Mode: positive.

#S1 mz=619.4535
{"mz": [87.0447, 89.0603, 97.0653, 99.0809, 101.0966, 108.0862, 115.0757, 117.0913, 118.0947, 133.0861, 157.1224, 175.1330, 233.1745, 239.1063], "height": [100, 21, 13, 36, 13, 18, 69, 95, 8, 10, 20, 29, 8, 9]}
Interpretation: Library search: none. No formula scored well. Fragments with one fitting formula: 117.0913 C6H13O2+, 115.0757 C6H11O2+, 101.0966 C6H13O+, 99.0809 C6H11O+, 97.0653 C6H9O+, 89.0603 C4H9O2+, 87.0447 C4H7O2+. Often a marker: 89.0603 (polyethylene glycol unit); isomers are possible. It comes off at 34.9 min.

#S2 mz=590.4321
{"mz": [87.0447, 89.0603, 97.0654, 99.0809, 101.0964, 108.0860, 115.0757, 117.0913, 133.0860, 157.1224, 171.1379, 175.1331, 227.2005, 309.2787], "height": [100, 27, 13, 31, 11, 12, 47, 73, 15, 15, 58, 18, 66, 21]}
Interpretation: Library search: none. No formula scored well. Fragments with one fitting formula: 117.0913 C6H13O2+, 115.0757 C6H11O2+, 101.0964 C6H13O+, 99.0809 C6H11O+, 97.0654 C6H9O+, 89.0603 C4H9O2+, 87.0447 C4H7O2+. Often a marker: 89.0603 (polyethylene glycol unit); isomers are possible. It comes off at 34.9 min.

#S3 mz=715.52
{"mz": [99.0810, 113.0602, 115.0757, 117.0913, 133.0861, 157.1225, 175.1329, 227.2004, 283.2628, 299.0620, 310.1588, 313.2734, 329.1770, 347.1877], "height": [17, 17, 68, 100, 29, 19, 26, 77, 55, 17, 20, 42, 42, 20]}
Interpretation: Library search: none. No formula scored well. Fragments with one fitting formula: 117.0913 C6H13O2+, 115.0757 C6H11O2+, 113.0602 C6H9O2+, 99.0810 C6H11O+. It comes off at 34.9 min.

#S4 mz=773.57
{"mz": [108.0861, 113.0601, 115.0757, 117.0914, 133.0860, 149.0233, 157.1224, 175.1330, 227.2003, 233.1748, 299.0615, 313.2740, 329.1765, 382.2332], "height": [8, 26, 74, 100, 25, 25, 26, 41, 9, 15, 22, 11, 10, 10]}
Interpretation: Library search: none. No formula scored well. Fragments with one fitting formula: 117.0914 C6H13O2+, 115.0757 C6H11O2+, 113.0601 C6H9O2+. It comes off at 34.9 min.

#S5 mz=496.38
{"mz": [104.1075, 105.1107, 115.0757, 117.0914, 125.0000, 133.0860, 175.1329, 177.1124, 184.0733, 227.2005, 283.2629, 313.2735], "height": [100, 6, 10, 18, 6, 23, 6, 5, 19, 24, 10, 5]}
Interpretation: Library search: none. No formula scored well. Fragments with one fitting formula: 117.0914 C6H13O2+, 115.0757 C6H11O2+, 104.1075 C5H14NO+. Often a marker: 104.1075 (choline); isomers are possible. It comes off at 34.9 min.

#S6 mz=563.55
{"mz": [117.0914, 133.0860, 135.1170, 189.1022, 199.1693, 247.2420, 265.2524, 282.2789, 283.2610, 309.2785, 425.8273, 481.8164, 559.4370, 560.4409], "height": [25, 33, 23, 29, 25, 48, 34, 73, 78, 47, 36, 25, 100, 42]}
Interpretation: Possibly a dimer of the ion at 282.2789. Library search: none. No formula scored well. Fragments with one fitting formula: 135.1170 C10H15+, 117.0914 C6H13O2+. It comes off at 34.9 min.

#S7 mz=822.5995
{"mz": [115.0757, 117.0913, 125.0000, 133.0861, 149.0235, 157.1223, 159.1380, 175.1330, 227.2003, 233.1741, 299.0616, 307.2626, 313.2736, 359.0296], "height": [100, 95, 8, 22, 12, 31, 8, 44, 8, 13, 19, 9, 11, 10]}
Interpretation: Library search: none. No formula scored well. Fragments with one fitting formula: 117.0913 C6H13O2+, 115.0757 C6H11O2+. It comes off at 34.9 min.

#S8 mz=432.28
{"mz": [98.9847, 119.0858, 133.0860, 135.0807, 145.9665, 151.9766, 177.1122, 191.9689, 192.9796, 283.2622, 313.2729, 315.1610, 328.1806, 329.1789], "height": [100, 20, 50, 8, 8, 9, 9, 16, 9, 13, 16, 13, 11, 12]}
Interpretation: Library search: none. No formula scored well. Fragments with one fitting formula: 135.0807 C9H11O+, 119.0858 C9H11+. It comes off at 34.9 min.

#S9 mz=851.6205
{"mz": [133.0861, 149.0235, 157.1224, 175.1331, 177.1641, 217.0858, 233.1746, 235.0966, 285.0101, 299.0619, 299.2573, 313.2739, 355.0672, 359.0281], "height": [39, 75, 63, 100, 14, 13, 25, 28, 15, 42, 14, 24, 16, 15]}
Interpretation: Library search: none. No formula scored well. It comes off at 34.9 min.

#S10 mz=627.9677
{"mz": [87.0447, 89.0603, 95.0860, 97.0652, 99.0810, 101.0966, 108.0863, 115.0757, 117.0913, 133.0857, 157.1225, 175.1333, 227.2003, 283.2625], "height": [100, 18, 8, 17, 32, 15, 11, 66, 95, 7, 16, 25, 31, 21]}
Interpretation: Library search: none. No formula scored well. Fragments with one fitting formula: 117.0913 C6H13O2+, 115.0757 C6H11O2+, 101.0966 C6H13O+, 99.0810 C6H11O+, 97.0652 C6H9O+, 95.0860 C7H11+, 89.0603 C4H9O2+, 87.0447 C4H7O2+. Often a marker: 89.0603 (polyethylene glycol unit); isomers are possible. It comes off at 35.0 min.

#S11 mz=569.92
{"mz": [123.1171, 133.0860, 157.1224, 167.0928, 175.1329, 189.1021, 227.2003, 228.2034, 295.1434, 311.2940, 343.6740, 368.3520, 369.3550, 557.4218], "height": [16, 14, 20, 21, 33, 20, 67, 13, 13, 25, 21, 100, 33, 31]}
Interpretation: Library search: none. No formula scored well. Fragments with one fitting formula: 123.1171 C9H15+. It comes off at 35.0 min.

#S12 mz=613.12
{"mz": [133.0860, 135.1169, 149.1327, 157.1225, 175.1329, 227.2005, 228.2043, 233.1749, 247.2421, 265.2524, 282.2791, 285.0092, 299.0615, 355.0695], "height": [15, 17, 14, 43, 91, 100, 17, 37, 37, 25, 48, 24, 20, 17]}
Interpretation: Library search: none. No formula scored well. Fragments with one fitting formula: 149.1327 C11H17+. It comes off at 35.0 min.

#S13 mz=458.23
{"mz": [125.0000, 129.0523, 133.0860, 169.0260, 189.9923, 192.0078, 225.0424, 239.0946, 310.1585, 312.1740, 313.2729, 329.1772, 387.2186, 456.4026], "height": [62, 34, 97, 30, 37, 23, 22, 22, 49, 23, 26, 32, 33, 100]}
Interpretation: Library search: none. No formula scored well. It comes off at 35.0 min.

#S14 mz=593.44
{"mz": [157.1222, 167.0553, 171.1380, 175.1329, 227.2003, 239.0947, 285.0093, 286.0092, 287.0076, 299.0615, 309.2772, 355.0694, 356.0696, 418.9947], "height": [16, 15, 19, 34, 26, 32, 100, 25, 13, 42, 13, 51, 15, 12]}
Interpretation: Reads as siloxane background ion. It comes off at 35.0 min.

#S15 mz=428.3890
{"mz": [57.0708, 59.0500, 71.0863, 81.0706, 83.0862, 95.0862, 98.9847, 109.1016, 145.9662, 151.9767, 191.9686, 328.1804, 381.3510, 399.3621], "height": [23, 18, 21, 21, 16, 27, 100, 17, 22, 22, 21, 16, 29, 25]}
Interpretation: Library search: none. No formula scored well. Fragments with one fitting formula: 109.1016 C8H13+, 95.0862 C7H11+, 83.0862 C6H11+, 81.0706 C6H9+, 71.0863 C5H11+, 59.0500 C3H7O+. It comes off at 35.0 min.

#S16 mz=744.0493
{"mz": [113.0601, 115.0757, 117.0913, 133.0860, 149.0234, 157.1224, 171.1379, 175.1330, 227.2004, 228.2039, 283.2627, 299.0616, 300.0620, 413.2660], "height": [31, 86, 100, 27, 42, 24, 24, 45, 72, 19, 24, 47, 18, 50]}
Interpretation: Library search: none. No formula scored well. Fragments with one fitting formula: 117.0913 C6H13O2+, 115.0757 C6H11O2+, 113.0601 C6H9O2+. It comes off at 35.0 min.

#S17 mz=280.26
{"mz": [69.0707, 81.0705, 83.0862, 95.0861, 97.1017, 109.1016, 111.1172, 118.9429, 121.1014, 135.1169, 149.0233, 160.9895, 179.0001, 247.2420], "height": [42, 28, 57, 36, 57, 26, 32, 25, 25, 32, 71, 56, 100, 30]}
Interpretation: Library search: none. No formula scored well. Fragments with one fitting formula: 69.0707 C5H9+. It comes off at 35.1 min.

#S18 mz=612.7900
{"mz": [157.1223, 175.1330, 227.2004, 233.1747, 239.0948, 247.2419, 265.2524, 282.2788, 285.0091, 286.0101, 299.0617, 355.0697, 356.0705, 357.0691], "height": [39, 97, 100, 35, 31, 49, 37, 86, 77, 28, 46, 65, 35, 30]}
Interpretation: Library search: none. No formula scored well. It comes off at 35.1 min.

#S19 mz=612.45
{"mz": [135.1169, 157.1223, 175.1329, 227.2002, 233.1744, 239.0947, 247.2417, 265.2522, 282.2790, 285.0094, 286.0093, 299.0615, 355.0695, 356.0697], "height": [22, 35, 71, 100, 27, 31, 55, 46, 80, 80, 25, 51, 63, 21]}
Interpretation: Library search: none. No formula scored well. It comes off at 35.1 min.

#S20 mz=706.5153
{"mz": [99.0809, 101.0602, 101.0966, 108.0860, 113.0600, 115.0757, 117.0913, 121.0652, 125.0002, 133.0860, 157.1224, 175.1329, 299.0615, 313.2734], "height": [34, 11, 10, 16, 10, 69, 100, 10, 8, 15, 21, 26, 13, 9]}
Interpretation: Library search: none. No formula scored well. Fragments with one fitting formula: 121.0652 C8H9O+, 117.0913 C6H13O2+, 115.0757 C6H11O2+, 113.0600 C6H9O2+, 101.0966 C6H13O+, 101.0602 C5H9O2+, 99.0809 C6H11O+. It comes off at 35.1 min.

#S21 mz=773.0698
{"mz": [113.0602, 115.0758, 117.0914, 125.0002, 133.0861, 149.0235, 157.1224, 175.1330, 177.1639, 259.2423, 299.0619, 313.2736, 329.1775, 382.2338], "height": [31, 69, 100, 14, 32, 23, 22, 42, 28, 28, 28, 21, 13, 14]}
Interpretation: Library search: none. No formula scored well. Fragments with one fitting formula: 117.0914 C6H13O2+, 115.0758 C6H11O2+, 113.0602 C6H9O2+. It comes off at 35.1 min.

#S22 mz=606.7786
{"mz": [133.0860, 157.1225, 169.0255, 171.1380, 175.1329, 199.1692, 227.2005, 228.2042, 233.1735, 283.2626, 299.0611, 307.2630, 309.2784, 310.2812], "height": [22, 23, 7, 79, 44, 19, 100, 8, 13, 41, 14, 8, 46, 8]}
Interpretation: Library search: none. No formula scored well. Fragments with one fitting formula: 169.0255 C6H5N2O4+. It comes off at 35.1 min.

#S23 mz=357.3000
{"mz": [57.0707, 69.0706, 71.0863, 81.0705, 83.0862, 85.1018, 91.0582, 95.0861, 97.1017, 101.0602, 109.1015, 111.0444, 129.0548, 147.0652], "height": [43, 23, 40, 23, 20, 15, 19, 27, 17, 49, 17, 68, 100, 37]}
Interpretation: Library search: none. No formula scored well. Fragments with one fitting formula: 129.0548 C6H9O3+, 111.0444 C6H7O2+, 109.1015 C8H13+, 101.0602 C5H9O2+, 97.1017 C7H13+, 95.0861 C7H11+, 85.1018 C6H13+, 83.0862 C6H11+, 81.0705 C6H9+, 71.0863 C5H11+, 69.0706 C5H9+. It comes off at 35.1 min.

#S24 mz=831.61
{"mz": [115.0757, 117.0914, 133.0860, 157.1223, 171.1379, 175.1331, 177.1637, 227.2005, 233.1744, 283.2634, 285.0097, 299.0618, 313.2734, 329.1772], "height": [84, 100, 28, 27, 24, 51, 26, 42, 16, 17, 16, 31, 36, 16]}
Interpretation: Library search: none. No formula scored well. Fragments with one fitting formula: 117.0914 C6H13O2+, 115.0757 C6H11O2+. It comes off at 35.1 min.

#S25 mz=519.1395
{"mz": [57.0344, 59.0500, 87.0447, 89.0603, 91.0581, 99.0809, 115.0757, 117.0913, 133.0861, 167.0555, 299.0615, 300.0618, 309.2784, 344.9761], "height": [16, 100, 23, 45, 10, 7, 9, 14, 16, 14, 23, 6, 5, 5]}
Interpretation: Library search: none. No formula scored well. Fragments with one fitting formula: 117.0913 C6H13O2+, 115.0757 C6H11O2+, 99.0809 C6H11O+, 89.0603 C4H9O2+, 87.0447 C4H7O2+, 59.0500 C3H7O+. Often a marker: 89.0603 (polyethylene glycol unit); isomers are possible. It comes off at 35.2 min.

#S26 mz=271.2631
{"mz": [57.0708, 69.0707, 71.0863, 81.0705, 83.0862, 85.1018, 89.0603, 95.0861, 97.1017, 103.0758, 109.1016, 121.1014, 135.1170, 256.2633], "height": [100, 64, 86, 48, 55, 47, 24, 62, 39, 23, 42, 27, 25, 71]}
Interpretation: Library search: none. No formula scored well. Fragments with one fitting formula: 103.0758 C5H11O2+, 97.1017 C7H13+, 89.0603 C4H9O2+, 85.1018 C6H13+, 83.0862 C6H11+, 71.0863 C5H11+, 69.0707 C5H9+. Often a marker: 89.0603 (polyethylene glycol unit); isomers are possible. It comes off at 35.2 min.

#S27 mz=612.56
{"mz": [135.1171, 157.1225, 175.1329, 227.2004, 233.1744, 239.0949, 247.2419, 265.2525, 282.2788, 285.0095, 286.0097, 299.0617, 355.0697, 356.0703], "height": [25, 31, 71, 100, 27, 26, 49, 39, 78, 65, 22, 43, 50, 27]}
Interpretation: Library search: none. No formula scored well. Fragments with one fitting formula: 135.1171 C10H15+. It comes off at 35.2 min.

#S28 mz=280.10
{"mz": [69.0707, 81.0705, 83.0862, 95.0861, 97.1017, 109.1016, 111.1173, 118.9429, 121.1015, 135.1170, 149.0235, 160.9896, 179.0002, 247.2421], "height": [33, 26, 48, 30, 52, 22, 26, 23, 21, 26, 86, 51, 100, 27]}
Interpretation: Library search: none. No formula scored well. Fragments with one fitting formula: 135.1170 C10H15+, 121.1015 C9H13+, 111.1173 C8H15+, 109.1016 C8H13+, 97.1017 C7H13+, 95.0861 C7H11+, 83.0862 C6H11+, 81.0705 C6H9+, 69.0707 C5H9+. It comes off at 35.2 min.

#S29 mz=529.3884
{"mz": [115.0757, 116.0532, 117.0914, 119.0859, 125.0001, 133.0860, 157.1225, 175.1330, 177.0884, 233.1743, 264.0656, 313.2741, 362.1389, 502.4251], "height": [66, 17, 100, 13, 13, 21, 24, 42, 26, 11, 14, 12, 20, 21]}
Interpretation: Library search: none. No formula scored well. Fragments with one fitting formula: 119.0859 C9H11+, 117.0914 C6H13O2+, 115.0757 C6H11O2+. It comes off at 35.3 min.

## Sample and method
Source: Theonella swinhoei
Mass spectrometer: Q Exactive
Material: whole sponge
Strain: yellow chemotype
Study: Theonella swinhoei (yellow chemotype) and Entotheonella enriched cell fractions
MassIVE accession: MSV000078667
